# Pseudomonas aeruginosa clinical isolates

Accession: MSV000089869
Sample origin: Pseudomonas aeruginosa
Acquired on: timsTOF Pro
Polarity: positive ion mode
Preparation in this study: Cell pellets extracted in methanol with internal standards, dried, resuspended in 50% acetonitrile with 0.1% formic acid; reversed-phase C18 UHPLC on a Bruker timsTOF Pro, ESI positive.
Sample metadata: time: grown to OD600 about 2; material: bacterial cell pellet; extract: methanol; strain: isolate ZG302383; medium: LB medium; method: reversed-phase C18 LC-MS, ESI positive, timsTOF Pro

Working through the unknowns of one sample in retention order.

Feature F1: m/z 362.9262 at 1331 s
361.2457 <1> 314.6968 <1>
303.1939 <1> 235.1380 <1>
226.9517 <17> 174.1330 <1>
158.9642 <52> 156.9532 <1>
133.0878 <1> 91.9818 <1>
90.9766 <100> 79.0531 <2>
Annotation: Reads as salt cluster ion (C5H5O10Na6+). Estimated probability 0.94.

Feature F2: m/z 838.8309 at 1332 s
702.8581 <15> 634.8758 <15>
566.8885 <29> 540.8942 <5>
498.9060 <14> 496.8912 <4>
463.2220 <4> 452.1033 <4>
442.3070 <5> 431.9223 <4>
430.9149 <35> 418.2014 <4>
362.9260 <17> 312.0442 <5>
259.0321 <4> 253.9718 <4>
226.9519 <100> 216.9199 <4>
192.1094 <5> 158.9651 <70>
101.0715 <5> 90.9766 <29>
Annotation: Reads as salt cluster ion (C9H16O25P2Na11+). Estimated probability 0.66.

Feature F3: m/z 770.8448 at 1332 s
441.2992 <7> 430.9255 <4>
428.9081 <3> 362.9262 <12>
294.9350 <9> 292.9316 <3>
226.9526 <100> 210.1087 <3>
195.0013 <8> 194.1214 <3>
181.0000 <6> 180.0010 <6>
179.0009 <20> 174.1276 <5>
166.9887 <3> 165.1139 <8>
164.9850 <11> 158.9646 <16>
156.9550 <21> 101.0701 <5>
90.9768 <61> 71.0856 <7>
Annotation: Reads as salt cluster ion (C8H15O23P2Na10+). Estimated probability 0.56.

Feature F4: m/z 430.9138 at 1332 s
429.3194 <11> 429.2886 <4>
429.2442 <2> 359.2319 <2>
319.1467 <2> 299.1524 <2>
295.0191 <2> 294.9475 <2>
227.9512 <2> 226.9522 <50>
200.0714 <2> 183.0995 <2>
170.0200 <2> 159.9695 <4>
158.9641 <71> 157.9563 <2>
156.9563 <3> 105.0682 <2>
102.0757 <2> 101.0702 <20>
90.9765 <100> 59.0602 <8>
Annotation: Reads as salt cluster ion (C6H6O12Na7+). Estimated probability 0.84.

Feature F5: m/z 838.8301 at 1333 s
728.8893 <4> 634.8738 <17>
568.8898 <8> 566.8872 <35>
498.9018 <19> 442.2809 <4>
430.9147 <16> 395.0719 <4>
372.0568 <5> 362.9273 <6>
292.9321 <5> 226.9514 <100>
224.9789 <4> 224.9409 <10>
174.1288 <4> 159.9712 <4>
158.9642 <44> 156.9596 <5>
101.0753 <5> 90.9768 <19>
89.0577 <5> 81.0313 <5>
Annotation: Reads as salt cluster ion (C9H16O25P2Na11+). Estimated probability 0.66.

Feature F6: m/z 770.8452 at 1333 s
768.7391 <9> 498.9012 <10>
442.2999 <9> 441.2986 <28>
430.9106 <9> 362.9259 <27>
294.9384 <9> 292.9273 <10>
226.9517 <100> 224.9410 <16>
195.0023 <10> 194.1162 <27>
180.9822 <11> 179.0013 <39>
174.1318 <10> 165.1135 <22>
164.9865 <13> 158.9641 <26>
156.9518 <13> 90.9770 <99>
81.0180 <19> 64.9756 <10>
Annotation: Reads as salt cluster ion (C8H15O23P2Na10+). This scan alone may not settle the call. Estimated probability 0.72.

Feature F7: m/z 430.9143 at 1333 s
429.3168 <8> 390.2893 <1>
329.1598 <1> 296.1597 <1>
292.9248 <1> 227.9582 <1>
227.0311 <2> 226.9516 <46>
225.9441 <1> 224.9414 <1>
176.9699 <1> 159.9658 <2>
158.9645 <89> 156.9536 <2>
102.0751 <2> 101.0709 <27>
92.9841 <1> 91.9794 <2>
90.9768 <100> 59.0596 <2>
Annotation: Reads as salt cluster ion (C6H6O12Na7+). Estimated probability 0.84.

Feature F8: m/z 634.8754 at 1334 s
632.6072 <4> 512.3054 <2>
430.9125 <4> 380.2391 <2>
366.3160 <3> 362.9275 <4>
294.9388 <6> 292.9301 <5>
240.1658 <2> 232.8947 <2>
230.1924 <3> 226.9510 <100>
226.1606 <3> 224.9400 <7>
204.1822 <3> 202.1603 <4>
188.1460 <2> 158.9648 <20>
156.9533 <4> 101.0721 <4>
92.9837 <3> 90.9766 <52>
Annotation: Likely inorganic or metal-containing ion. Estimated probability 0.80.

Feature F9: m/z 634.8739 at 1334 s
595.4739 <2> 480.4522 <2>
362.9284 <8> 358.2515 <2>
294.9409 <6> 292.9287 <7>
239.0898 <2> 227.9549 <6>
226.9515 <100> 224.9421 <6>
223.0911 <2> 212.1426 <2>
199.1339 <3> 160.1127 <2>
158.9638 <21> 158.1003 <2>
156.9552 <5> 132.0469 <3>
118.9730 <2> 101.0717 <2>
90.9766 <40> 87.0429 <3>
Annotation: Likely inorganic or metal-containing ion. Estimated probability 0.80.

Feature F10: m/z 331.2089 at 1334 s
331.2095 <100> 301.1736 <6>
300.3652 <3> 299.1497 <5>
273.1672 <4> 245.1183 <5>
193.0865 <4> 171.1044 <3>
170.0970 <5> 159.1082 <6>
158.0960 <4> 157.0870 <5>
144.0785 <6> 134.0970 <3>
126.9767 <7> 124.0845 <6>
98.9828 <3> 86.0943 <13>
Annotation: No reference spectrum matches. Formula: undetermined.

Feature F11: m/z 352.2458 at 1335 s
291.1237 <7> 265.1695 <8>
234.1207 <7> 226.9532 <5>
210.1081 <13> 209.0818 <6>
205.0876 <7> 195.1208 <13>
194.1156 <41>(C9H17NNaO2+) 192.1011 <6>
166.1154 <6> 165.1148 <16>(C10H15NO+•)
158.9643 <8> 150.0898 <15>(C7H13NNaO+)
136.0738 <25>(C6H11NNaO+) 123.0653 <5>(C4H11O4+)
108.0414 <6>(C4H7NNaO+) 98.9838 <9>
94.0263 <5>(C3H5NNaO+) 90.9764 <38>
81.0178 <100>(CH5O4+) 80.9472 <41>
Annotation: C18H35NNaO4+; most likely C18H35NO4 as [M+Na]+. No structure assigned. This scan alone may not settle the call. Estimated probability 0.72.
Candidates for C18H35NO4 [M+Na]+, with the chance of each: 0.14 CCCCCCCCC1OOC(CCCCCCCC(N)=O)O1 (in silico) | 0.86 none of these

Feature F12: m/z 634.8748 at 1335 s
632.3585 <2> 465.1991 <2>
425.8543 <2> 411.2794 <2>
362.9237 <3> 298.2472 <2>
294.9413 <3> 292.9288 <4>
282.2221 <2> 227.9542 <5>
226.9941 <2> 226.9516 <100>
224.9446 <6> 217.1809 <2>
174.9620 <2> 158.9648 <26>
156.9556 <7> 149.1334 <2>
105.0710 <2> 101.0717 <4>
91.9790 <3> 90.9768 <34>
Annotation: Likely inorganic or metal-containing ion. Estimated probability 0.80.

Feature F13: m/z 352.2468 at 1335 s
216.9204 <12> 210.1097 <6>(C9H17NNaO3+)
194.1149 <81>(C9H17NNaO2+) 193.1012 <5>
167.1239 <4> 165.1139 <11>
165.0522 <4>(C7H10NaO3+) 159.0395 <4>
158.9642 <20> 155.1033 <4>
150.0893 <9>(C7H13NNaO+) 148.9379 <7>
136.0742 <7>(C6H11NNaO+) 122.0584 <5>(C5H9NNaO+)
108.0415 <5>(C4H7NNaO+) 95.0362 <5>
94.0268 <12>(C3H5NNaO+) 90.9768 <46>
87.0790 <4> 82.0229 <4>
81.0184 <100>(CH5O4+) 80.9479 <33>
Annotation: C18H35NNaO4+; most likely C18H35NO4 as [M+Na]+. No structure assigned. Estimated probability 0.73.
Candidates for C18H35NO4 [M+Na]+, with the chance of each: 0.18 CCCCCCCCC1OOC(CCCCCCCC(N)=O)O1 (in silico) | 0.82 none of these

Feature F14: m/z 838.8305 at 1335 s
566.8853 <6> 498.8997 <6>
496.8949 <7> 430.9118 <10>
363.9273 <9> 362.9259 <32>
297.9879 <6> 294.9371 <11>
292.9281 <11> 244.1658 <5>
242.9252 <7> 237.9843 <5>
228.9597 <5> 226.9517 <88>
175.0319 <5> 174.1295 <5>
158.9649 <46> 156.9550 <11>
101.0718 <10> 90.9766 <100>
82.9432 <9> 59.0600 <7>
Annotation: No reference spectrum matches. Formula: undetermined. Small ions: 101.0718 C4H9N2O+, 59.0600 C2H7N2+.

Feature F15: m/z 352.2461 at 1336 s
333.1619 <8> 226.9546 <9>
196.1223 <8> 194.1147 <86>(C9H17NNaO2+)
181.0842 <7>(C8H14NaO3+) 165.1133 <22>(C7H17O4+)
158.9640 <9> 156.9567 <7>
150.0906 <38>(C9H12NO+) 148.9605 <8>
137.0952 <9> 137.0810 <7>(C5H13O4+)
123.0690 <7> 122.0560 <10>
109.0482 <21> 108.0412 <9>(C4H7NNaO+)
95.0386 <7> 95.0219 <8>
94.0261 <16>(C3H5NNaO+) 90.9763 <71>
81.0178 <100>(CH5O4+) 80.9472 <40>
Annotation: C18H35NNaO4+; most likely C18H35NO4 as [M+Na]+. No structure assigned. This scan alone may not settle the call. Estimated probability 0.72.
Candidates for C18H35NO4 [M+Na]+, with the chance of each: 0.14 CCCCCCCCC1OOC(CCCCCCCC(N)=O)O1 (in silico) | 0.86 none of these
